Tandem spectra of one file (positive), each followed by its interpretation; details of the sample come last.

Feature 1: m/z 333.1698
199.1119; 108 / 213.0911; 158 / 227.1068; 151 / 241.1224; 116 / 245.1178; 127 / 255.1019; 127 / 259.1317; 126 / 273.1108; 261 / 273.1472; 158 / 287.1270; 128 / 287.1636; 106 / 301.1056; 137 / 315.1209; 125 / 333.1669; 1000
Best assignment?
Unknown. Retention time: 532 s.

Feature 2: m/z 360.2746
60.0452; 1000 <C2H6NO+> / 99.0809; 42 <C6H11O+> / 142.1228; 96 <C8H16NO+> / 155.1067; 70 <C9H15O2+> / 160.1333; 345 <C8H18NO2+> / 173.1174; 251 <C9H17O3+> / 187.1331; 270 <C10H19O3+> / 196.1335; 57 <C11H18NO2+> / 225.1487; 114 / 228.1595; 70 <C12H22NO3+> / 246.1703; 83 <C12H24NO4+> / 328.1526; 38 / 342.2638; 42 / 360.2745; 583 <precursor>
Best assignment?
C19H38NO5+; most likely C19H37NO5 as [M+H]+. No structure assigned. Retention time: 533 s.

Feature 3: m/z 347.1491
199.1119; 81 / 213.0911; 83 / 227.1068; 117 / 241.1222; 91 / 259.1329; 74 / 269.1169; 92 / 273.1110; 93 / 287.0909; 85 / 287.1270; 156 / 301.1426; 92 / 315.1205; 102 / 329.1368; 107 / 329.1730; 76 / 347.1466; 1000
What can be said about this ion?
Unknown. Retention time: 536 s.

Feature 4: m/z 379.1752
227.1067; 98 <C15H15O2+> / 259.0979; 99 <C15H15O4+> / 259.1336; 98 <C16H19O3+> / 273.1124; 106 <C16H17O4+> / 291.1385; 90 / 301.1073; 90 <C17H17O5+ loss of C3H10O2> / 301.1421; 101 / 303.3415; 97 / 319.1138; 166 / 319.1342; 122 / 319.1544; 92 <C18H23O5+ loss of C2H4O2> / 347.1115; 93 / 361.1612; 98 / 379.1744; 1000 <precursor>
Which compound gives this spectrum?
C20H27O7+; most likely C20H26O7 as [M+H]+. No structure assigned. Retention time: 538 s.

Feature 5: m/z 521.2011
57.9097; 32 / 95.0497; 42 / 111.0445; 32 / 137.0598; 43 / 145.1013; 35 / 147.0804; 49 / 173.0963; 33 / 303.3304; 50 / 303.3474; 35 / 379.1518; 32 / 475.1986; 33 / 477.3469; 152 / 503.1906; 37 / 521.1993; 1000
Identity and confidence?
Fragments with one fitting formula: 147.0804 C10H11O+, 145.1013 C11H13+, 111.0445 C6H7O2+, 95.0497 C6H7O+. Retention time: 539 s.

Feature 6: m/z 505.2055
109.0653; 46 <C7H9O+> / 119.0861; 47 <C9H11+> / 123.0809; 42 <C8H11O+> / 175.0760; 37 <C11H11O2+> / 191.1077; 36 <C12H15O2+> / 303.3470; 59 / 307.1338; 39 <C20H19O3+> / 427.1761; 51 <C24H27O7+ loss of C2H6O3> / 445.1474; 36 / 473.1436; 46 / 473.1835; 40 / 487.1586; 44 / 487.1961; 58 / 505.2053; 1000 <precursor>
Identity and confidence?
Ion formula probably C26H33O10+. This scan alone may not settle the call. Retention time: 540 s.

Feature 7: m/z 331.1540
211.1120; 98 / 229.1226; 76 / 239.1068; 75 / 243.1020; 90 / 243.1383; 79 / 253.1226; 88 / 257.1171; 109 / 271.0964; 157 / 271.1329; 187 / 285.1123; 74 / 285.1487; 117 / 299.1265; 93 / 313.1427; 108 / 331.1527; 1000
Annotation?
Losses from the precursor: CH2O2 to 285.1487, C2H6O to 285.1123, C2H4O2 to 271.1329. Retention time: 540 s.

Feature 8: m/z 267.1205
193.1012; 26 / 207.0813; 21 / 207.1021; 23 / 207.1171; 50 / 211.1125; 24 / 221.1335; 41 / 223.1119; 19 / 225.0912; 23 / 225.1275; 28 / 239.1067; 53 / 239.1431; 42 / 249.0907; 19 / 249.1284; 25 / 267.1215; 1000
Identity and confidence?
Reads as calcium adduct ion (CaC12H23N2S+). Retention time: 541 s.

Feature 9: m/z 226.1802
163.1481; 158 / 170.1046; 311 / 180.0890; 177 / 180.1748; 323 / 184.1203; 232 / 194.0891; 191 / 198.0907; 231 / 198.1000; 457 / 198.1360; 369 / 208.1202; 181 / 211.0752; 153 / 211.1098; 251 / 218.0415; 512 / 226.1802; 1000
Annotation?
Ion formula probably C13H24NO2+. Retention time: 541 s.

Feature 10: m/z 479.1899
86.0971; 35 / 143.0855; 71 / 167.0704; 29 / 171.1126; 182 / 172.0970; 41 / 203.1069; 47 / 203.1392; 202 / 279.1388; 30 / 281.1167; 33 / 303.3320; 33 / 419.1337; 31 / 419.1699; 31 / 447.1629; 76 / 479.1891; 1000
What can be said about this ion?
Losses from the precursor: C2H4O2 to 419.1699. Fragments with one fitting formula: 172.0970 C8H14NO3+, 143.0855 C11H11+, 86.0971 C5H12N+. Retention time: 541 s.

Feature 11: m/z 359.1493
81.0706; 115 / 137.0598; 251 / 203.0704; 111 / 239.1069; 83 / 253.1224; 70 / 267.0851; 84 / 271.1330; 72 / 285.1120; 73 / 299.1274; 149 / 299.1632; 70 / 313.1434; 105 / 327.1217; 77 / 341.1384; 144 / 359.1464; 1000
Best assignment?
Fragments with one fitting formula: 81.0706 C6H9+. Retention time: 542 s.

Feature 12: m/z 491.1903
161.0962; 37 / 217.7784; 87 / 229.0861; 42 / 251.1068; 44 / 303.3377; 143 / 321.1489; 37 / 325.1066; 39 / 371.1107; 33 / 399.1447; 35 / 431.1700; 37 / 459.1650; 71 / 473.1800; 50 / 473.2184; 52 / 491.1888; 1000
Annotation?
Losses from the precursor: H2O to 473.1800, CH4O to 459.1650, C2H4O2 to 431.1700. Fragments with one fitting formula: 161.0962 C11H13O+. Retention time: 544 s.

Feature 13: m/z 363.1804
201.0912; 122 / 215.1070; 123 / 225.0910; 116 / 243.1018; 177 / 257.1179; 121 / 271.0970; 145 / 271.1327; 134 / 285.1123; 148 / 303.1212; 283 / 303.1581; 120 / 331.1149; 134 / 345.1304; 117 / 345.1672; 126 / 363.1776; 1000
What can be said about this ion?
Unknown. Retention time: 545 s.

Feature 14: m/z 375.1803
227.1067; 95 <C15H15O2+> / 241.1223; 94 <C16H17O2+> / 255.1017; 102 <C16H15O3+> / 269.1173; 83 <C17H17O3+> / 283.0960; 79 / 283.1332; 78 <C18H19O3+ loss of C3H8O3> / 297.1117; 79 / 297.1489; 75 <C19H21O3+ loss of C2H6O3> / 315.1214; 154 / 315.1573; 90 / 329.1373; 77 / 329.1739; 76 / 357.1689; 82 / 375.1793; 1000 <precursor>
Best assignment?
C21H27O6+; most likely C21H26O6 as [M+H]+. No structure assigned. Retention time: 547 s.

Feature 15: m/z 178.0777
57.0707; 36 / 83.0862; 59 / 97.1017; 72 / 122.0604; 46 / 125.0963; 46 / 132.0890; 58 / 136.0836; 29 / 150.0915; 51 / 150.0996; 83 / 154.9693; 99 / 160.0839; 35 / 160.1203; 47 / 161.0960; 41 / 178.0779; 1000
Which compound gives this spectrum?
Unassigned. Retention time: 547 s.

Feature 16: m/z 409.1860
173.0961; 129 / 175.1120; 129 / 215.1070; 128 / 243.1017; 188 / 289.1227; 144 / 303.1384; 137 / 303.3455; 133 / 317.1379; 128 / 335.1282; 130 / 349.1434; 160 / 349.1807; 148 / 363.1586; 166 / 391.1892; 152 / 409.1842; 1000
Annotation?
Ion formula probably C21H29O8+. Retention time: 548 s.

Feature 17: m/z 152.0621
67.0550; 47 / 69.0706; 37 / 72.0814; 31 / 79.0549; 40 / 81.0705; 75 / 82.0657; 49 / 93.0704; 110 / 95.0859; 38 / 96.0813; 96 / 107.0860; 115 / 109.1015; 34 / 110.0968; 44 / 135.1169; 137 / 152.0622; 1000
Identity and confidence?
Fragments with one fitting formula: 72.0814 C4H10N+. Retention time: 548 s.

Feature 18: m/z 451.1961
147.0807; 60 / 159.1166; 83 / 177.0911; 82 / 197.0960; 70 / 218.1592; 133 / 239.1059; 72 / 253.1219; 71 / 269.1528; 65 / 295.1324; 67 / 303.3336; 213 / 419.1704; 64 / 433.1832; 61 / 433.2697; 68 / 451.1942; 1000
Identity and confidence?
Losses from the precursor: CH4O to 419.1704. Retention time: 549 s.

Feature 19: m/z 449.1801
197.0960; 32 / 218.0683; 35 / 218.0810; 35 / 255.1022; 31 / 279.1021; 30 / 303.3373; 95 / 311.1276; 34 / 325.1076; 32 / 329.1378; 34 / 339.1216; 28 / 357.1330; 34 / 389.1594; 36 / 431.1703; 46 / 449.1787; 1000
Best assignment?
Losses from the precursor: H2O to 431.1703, C2H4O2 to 389.1594. Retention time: 551 s.

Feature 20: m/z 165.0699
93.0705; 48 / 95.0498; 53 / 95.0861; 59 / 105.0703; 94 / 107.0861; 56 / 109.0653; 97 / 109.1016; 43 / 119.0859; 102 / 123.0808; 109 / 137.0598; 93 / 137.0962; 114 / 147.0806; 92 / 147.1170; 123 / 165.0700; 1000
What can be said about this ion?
Not annotated. Retention time: 551 s.

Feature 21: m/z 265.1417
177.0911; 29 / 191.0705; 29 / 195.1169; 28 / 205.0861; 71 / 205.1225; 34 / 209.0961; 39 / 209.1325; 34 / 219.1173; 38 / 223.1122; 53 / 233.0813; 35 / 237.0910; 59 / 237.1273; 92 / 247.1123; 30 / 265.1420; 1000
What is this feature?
No confident match or formula. Retention time: 552 s.

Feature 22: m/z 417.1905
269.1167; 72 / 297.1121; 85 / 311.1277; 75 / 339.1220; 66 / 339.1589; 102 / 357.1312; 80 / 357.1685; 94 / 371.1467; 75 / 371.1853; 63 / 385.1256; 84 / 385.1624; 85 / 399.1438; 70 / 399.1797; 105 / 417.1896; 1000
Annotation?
C23H29O7+; most likely C23H28O7 as [M+H]+. No structure assigned. Retention time: 553 s.

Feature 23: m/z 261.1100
159.0806; 29 <C11H11O+> / 173.0962; 48 <C12H13O+ loss of CH5NaO3> / 187.0755; 30 <C12H11O2+ loss of CH7NaO2> / 187.1118; 44 <C13H15O+ loss of H3NaO3> / 201.0548; 25 / 201.0911; 85 <C13H13O2+ loss of H5NaO2> / 201.1274; 52 / 215.1067; 44 / 215.1433; 22 / 229.0861; 31 / 233.1174; 30 / 243.1021; 22 / 243.1380; 26 / 261.1107; 1000 <precursor>
Annotation?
Ion formula probably C13H18NaO4+. Retention time: 556 s.

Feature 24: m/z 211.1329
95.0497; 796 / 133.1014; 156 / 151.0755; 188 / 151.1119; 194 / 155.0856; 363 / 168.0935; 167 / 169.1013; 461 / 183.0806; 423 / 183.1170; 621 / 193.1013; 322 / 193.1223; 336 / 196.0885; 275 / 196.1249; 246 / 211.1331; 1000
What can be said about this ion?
C12H19O3+; most likely C12H18O3 as [M+H]+. No structure assigned. Retention time: 561 s.

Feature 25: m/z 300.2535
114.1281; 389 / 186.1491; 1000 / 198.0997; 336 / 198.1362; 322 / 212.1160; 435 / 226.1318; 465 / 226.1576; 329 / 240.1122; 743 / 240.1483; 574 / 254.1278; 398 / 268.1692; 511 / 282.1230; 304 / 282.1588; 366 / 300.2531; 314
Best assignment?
Ion formula probably C17H34NO3+. Retention time: 562 s.

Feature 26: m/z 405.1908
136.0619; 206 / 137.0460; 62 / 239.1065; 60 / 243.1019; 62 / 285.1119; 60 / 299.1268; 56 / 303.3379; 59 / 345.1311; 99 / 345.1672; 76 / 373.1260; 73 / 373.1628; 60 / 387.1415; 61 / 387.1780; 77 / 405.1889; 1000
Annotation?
Fragments with one fitting formula: 137.0460 C5H5N4O+, 136.0619 C5H6N5+. Retention time: 564 s.

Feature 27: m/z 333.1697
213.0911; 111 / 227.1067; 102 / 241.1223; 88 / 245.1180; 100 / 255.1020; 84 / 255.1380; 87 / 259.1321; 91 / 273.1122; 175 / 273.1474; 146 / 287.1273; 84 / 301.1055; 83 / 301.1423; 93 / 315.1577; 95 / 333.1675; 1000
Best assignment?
Not annotated. Retention time: 565 s.

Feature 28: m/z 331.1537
211.1121; 169 <C15H15O+> / 225.1277; 212 <C16H17O+> / 243.1011; 186 / 243.1383; 190 <C16H19O2+ loss of C3H4O3> / 253.1221; 227 <C17H17O2+ loss of C2H6O3> / 257.1168; 218 / 261.1238; 329 / 271.0964; 476 <C16H15O4+ loss of C3H8O> / 271.1318; 368 / 285.1482; 205 / 299.1383; 289 / 303.1731; 238 / 313.1426; 198 / 331.1507; 1000
What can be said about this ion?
C19H23O5+; most likely C19H22O5 as [M+H]+. No structure assigned. Retention time: 567 s.

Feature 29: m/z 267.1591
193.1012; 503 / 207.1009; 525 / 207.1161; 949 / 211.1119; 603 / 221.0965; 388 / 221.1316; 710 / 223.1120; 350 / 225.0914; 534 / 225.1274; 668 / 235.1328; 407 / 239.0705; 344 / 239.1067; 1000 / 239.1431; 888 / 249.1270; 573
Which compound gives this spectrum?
Ion formula probably C15H23O4+. Another ion of the same compound would help confirm this. Retention time: 568 s.

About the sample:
Listed for the study as a whole: Synechococcus, environmental samples
Acquired on: Orbitrap QExactive HF
Preparation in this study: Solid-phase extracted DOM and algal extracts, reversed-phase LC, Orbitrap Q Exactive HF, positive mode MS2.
Material: mixture of algal extract and marine DOM
Title: DOM Interlab-LCMS 2021 - lab15
Tags: DOM, Interlab Study
Accession: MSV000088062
